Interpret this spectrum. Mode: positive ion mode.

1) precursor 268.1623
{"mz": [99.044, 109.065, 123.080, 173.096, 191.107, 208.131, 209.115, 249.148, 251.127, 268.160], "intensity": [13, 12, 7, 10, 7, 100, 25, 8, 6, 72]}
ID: Ion formula probably C15H23O4+. The selected precursor is its M+1 isotope peak. Retention time: 2.7 min.

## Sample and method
Source given for the study: built environment
Acquired on: Q Exactive
Sample metadata: surface location: door_handle_lab; method: C18 positive ESI Q Exactive Plus; extract: 50% ethanol; material: metal surface swab; setting: research building
Title: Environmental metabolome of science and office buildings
Tags: built environment
MassIVE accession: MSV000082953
